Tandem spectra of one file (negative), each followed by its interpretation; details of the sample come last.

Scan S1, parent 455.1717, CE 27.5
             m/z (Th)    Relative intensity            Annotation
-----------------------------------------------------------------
              111.045                    21             C6H7O2-
              113.097                     5             C7H13O-
              123.082                     6             C8H11O-
              125.061                     3             C7H9O2-
              125.098                     2
              139.040                     2
              165.092                     5           C10H13O2-
              167.071                     3            C9H11O3-
              181.087                    37           C10H13O3-
              182.090                     2
              204.043                     8
              207.103                     3
              209.082                    16           C11H13O4-
              217.087                     5           C13H13O3-
              219.066                    83           C12H11O4-
              220.069                     5
              238.085                     2
              245.081                     2
              251.238                     2
              259.097                     5
              261.113                     4           C15H17O4-
              269.082                     2
              273.114                     5           C16H17O4-
              283.097                     4           C17H15O4-
              287.093                    16           C16H15O5-
              299.093                     3
              299.130                    10           C18H19O4-
              325.109                     3
              339.123                     2
              341.140                     3
              343.118                     7           C19H19O6-
              355.155                     4           C21H23O5-
              383.150                    41           C22H23O6-
              384.156                     6
              411.184                    11
              455.172                   100 C25H27O8- (precursor)
ID: Tentative composition C25H27O8-.

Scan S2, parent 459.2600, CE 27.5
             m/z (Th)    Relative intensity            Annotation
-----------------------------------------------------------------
               59.014                   100             C2H3O2-
               61.988                     2
               71.014                     7             C3H3O2-
               71.049                     1
               85.029                     2
               89.025                    12             C3H5O3-
              101.024                     5             C4H5O3-
              109.030                     3
              113.025                     3
              119.035                     5             C4H7O4-
              135.046                     6             C8H7O2-
              137.025                     2
              143.035                     1
              161.025                     1
              161.045                     1
              175.040                     1
              177.019                     1
              177.055                     1
              179.056                     2
              203.035                     1
              217.050                     1
              296.069                     4
              297.079                     1
              297.114                     2
              309.113                     3
              323.092                     3
              369.097                     2
              369.137                     1
              384.125                     1
              399.145                    13
              423.276                     1
ID: Ion C23H39O9-, likely [M-H]- of C23H40O9; structure open.

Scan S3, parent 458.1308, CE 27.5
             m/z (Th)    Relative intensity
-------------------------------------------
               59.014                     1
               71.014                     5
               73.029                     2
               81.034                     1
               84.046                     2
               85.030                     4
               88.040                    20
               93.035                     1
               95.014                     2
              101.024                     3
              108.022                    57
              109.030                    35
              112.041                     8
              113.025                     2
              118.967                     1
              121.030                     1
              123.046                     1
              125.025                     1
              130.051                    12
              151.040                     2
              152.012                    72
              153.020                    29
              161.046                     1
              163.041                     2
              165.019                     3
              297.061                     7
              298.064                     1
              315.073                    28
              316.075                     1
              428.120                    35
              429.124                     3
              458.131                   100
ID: Reads as metal adduct ion.

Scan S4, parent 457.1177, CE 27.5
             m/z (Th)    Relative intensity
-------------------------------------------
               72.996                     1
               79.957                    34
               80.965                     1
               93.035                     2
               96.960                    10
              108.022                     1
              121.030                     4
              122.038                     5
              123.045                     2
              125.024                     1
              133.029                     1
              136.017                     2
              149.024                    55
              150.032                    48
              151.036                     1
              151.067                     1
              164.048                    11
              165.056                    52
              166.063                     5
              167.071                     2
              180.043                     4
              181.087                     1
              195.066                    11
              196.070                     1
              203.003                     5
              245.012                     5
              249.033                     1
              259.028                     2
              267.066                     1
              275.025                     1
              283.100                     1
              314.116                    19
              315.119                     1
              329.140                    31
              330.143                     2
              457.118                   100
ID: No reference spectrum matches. Tentative formulas, best first: C20H25O10S- (score 0.64, explains 91%). Top candidate: [M-H]- of C20H26O10S. If C20H25O10S-: main product ions: 329.140 C19H21O5-, 203.003 C7H7O5S-, 195.066 C10H11O4-, 167.071 C9H11O3-, 165.056 C9H9O3-, 149.024 C8H5O3-, 121.030 C7H5O2-, 96.960 HO4S-.

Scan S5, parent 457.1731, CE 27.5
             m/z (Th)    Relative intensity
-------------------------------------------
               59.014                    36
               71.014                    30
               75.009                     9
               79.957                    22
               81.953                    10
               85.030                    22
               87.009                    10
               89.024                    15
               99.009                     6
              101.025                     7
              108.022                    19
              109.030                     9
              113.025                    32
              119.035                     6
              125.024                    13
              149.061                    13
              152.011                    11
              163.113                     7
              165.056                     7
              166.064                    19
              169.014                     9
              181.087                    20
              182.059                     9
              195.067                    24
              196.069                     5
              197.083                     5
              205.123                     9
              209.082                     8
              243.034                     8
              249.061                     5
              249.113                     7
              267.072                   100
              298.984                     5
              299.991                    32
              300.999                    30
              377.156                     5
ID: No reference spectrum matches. No confident formula. Fragments with one fitting formula: 163.113 C11H15O-, 125.024 C6H5O3-, 119.035 C4H7O4-, 113.025 C5H5O3-, 101.025 C4H5O3-, 99.009 C4H3O3-, 89.024 C3H5O3-, 87.009 C3H3O3-, 85.030 C4H5O2-, 75.009 C2H3O3-, 71.014 C3H3O2-, 59.014 C2H3O2-. Possible markers: 113.025 (hexuronic acid or hexose fragment), 89.024 (lactate).

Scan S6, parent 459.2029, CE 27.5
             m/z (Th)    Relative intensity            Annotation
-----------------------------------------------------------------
               59.014                     3
               83.014                     2
               85.029                     4             C4H5O2-
               85.066                     3
               87.045                    35             C4H7O2-
               95.050                     2
              109.030                    15             C6H5O2-
              109.066                     7              C7H9O-
              111.009                    14             C5H3O3-
              111.045                   100             C6H7O2-
              111.082                     2
              112.049                     2
              113.097                     4             C7H13O-
              125.098                     2
              135.081                     2
              137.061                     2
              151.077                     3
              155.071                     4
              179.071                    46           C10H11O3-
              181.087                    23           C10H13O3-
              183.066                     2
              223.061                    48           C11H11O5-
              224.064                     2
              271.062                     6           C15H11O5-
              288.135                     2
              303.157                     3
              327.160                     3
              329.139                    17           C19H21O5-
              347.148                     3
              367.301                     8
              395.295                     3
              397.314                     8
              415.212                    11
              415.284                     4
              441.296                     3
              459.202                    35 C25H31O8- (precursor)
ID: Ion C25H31O8-, likely [M-H]- of C25H32O8; structure open.

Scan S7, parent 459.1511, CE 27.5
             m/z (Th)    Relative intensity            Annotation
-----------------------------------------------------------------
               57.035                    28              C3H5O-
               59.014                    19             C2H3O2-
               71.014                     8             C3H3O2-
               79.957                    19
               81.953                    29
               96.960                     7
               98.956                     7
               99.045                    18             C5H7O2-
              101.024                     8             C4H5O3-
              108.022                    46            C6H4O2-•
              109.030                    30             C6H5O2-
              117.056                    13             C5H9O3-
              121.030                     9             C7H5O2-
              122.037                    10
              123.009                    24
              125.024                    13             C6H5O3-
              138.032                    39            C7H6O3-•
              149.024                    37             C8H5O3-
              150.033                    80            C8H6O3-•
              151.037                    20
              152.012                    49            C7H4O4-•
              152.037                     8
              153.020                    28             C7H5O4-
              153.056                    28             C8H9O3-
              164.048                     9
              165.056                   100             C9H9O3-
              166.059                    23
              167.060                    13
              180.043                    11            C9H8O4-•
              195.066                    24           C10H11O4-
              247.011                     8             C8H7O9-
              314.117                    11          C18H18O5-•
              315.073                    10           C13H15O9-
              329.139                    16           C19H21O5-
              331.145                     8
              415.123                     9
ID: [M-H]- of C20H28O12; a weak lead is Apiopaeonoside, COc1ccc(C(C)=O)c(OC2OC(COC3OCC(O)(CO)C3O)C(O)C(O)C2O)c1 or something close to it.

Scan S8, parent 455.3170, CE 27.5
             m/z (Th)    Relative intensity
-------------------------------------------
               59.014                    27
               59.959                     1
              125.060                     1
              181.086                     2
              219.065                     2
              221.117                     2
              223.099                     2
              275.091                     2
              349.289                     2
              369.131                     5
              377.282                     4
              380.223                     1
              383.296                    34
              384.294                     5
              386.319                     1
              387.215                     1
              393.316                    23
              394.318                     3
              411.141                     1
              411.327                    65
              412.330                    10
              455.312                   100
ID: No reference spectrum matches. Tentative formulas, best first: C29H43O4- (score 0.83, explains 51%). If C29H43O4-: assigned ions: 411.327 C28H43O2-, 393.316 C28H41O-, 383.296 C26H39O2-, 59.014 C2H3O2-. Precursor loses CO2 to 411.327.

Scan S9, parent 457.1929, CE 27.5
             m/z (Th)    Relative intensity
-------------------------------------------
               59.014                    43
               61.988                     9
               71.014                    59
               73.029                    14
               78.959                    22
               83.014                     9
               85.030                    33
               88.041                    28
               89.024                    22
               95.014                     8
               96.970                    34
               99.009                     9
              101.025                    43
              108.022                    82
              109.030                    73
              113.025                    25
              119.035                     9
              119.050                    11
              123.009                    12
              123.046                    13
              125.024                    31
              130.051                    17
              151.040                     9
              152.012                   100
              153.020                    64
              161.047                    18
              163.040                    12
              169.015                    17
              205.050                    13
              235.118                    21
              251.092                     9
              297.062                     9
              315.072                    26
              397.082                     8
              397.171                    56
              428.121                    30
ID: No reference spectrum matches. No confident formula. Precursor loses C2H4O2 to 397.171. Fragments with one fitting formula: 130.051 C5H8NO3-, 125.024 C6H5O3-, 123.046 C7H7O2-, 119.035 C4H7O4-, 113.025 C5H5O3-, 109.030 C6H5O2-, 101.025 C4H5O3-, 99.009 C4H3O3-, 95.014 C5H3O2-, 89.024 C3H5O3-, 88.041 C3H6NO2-, 85.030 C4H5O2-, 83.014 C4H3O2-, 73.029 C3H5O2-, 71.014 C3H3O2-, 59.014 C2H3O2-. Possible markers: 113.025 (hexuronic acid or hexose fragment), 89.024 (lactate).

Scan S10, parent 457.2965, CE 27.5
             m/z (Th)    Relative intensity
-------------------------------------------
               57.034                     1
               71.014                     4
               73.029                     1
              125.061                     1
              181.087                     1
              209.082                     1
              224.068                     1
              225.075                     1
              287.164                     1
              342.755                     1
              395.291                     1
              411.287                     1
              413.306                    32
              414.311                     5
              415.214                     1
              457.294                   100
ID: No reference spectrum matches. Tentative formulas, best first: C28H41O5- (score 0.90, explains 53%). If C28H41O5-: main product ions: 413.306 C27H41O3-, 71.014 C3H3O2-.

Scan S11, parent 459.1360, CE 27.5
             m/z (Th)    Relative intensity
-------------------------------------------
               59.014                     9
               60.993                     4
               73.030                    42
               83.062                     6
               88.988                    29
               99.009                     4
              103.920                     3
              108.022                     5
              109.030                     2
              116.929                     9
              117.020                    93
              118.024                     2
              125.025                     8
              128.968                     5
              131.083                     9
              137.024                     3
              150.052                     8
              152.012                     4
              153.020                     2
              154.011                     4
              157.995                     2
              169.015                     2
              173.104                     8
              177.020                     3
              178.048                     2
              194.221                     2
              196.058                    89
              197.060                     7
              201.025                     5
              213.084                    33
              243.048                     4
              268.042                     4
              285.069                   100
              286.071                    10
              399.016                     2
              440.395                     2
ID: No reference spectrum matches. Tentative formulas, best first: C17H23N4O11- (score 0.10, explains 91%). Fragments with one fitting formula: 173.104 C6H13N4O2-, 131.083 C5H11N2O2-, 125.025 C6H5O3-, 117.020 C4H5O4-, 83.062 C4H7N2-, 73.030 C3H5O2-, 59.014 C2H3O2-.

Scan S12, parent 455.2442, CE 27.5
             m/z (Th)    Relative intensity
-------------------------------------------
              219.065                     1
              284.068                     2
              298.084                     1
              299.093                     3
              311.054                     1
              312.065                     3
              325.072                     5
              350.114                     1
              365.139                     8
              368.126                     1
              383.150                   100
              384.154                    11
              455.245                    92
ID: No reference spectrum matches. Tentative formulas, best first: C27H35O6- (score 0.78, explains 51%). Top candidate: [M-H]- of C27H36O6.

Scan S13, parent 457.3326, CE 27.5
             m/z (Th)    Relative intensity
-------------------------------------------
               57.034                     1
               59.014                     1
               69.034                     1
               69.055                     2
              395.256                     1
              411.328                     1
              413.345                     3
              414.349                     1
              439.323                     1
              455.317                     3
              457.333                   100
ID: The ion is C29H45O4-.

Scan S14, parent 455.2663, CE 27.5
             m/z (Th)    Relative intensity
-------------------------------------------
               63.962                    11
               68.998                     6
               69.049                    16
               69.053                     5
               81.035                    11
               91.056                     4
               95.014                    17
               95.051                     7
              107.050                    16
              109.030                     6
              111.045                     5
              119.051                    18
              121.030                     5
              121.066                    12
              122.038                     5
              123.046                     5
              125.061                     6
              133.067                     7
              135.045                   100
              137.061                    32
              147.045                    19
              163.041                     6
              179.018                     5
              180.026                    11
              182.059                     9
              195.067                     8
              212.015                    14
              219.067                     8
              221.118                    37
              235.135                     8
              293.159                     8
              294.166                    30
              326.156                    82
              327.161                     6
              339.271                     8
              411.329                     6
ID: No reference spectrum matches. Tentative formulas, best first: C25H35N4O4- (score 0.27, explains 71%). Fragments with one fitting formula: 125.061 C7H9O2-, 123.046 C7H7O2-, 121.066 C8H9O-, 111.045 C6H7O2-, 109.030 C6H5O2-, 107.050 C7H7O-, 95.051 C6H7O-, 95.014 C5H3O2-, 81.035 C5H5O-.

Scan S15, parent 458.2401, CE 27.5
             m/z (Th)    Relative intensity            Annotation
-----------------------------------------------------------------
               53.924                    11
               56.048                    11
               59.014                   100             C2H3O2-
               71.014                    80             C3H3O2-
               72.993                    12              C2HO3-
               73.029                    20             C3H5O2-
               83.014                    14             C4H3O2-
               85.029                    13             C4H5O2-
               89.025                    77             C3H5O3-
               90.027                    11
              101.025                    47             C4H5O3-
              109.030                    17             C6H5O2-
              113.024                    36             C5H5O3-
              119.035                    13             C4H7O4-
              125.025                    41             C6H5O3-
              139.003                    11
              145.029                    33             C9H5O2-
              149.056                    19
              161.046                    36             C6H9O5-
              164.048                    27            C9H8O3-•
              165.017                    11
              165.052                    22
              169.013                    13
              180.075                    18
              233.066                    25
              294.088                    11
ID: Ion C22H36NO9-, likely [M-H]- of C22H37NO9; structure open.

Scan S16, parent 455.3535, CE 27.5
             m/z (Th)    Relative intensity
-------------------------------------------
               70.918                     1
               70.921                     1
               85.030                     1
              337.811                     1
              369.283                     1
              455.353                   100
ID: Tentative composition C30H47O3-.

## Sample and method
Source given for the study: Callistemon rigidus
Mass spectrometer: Q Exactive
Study: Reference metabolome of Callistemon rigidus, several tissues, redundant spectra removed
